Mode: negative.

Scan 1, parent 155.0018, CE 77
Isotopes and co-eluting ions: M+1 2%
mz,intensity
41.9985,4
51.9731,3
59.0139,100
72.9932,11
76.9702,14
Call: Ion formula probably C3H7O5S-. This scan alone may not settle the call. (p = 0.70). Retention 370 s.
Fragment ions: 76.9702: CHO2S- (C2H6O3 lost); 72.9932: C2HO3- (CH6O2S lost); 59.0139: C2H3O2- (CH4O3S lost)

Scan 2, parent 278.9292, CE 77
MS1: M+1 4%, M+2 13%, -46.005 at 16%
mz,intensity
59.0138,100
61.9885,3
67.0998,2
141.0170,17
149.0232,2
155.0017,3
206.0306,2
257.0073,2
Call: Reads as salt cluster ion (C4H6O8ClNaK-). (p = 0.96). Retention 371 s.

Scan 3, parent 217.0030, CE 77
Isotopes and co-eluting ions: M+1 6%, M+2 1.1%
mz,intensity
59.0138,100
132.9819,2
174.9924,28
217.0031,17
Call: Neutral losses: C2H2O to 174.9924. Low-mass fragments fit 59.0138 C2H3O2-. Ranked ion formulas (unconfirmed): C4H11O6P2-, score 0.09. Retention 371 s.

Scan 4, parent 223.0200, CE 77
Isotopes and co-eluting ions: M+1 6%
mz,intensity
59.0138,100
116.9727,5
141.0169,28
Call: Reads as salt cluster ion (C6H9O6Na2-). (p = 0.97). Retention 371 s.

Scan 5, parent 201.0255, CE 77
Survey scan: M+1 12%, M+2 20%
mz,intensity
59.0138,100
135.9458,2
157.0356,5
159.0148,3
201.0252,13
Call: Ranked ion formulas (unconfirmed): C5H13O4S2-, score 0.08. Retention 371 s.

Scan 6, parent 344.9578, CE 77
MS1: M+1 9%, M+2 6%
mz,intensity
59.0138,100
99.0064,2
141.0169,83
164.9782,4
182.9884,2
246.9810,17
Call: Neutral losses: H3PO4 to 246.9810. Low-mass fragments fit 59.0138 C2H3O2-. Retention 371 s.

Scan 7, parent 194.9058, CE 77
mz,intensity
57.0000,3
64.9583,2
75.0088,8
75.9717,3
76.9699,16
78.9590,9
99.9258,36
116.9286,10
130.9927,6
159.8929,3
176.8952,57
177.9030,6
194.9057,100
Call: Reads as inorganic or metal-containing ion. (p = 0.80). Retention 372 s.

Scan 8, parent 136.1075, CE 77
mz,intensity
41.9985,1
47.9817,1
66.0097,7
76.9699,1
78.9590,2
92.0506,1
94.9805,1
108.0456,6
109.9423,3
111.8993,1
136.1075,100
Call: No confident match or formula. Retention 373 s.

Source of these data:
Organism: Mus musculus
MS platform: Thermo orbitrap exploris 240
Treatment: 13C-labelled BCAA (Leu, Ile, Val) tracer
Time: 2 h
Material: differentiated brown adipocytes
Genotype: MBC knockout
Sample: Cell; chromatography: HILIC; ACQUITY UPLC BEH Amide (100 × 2.1mm, 1.7um)
Title: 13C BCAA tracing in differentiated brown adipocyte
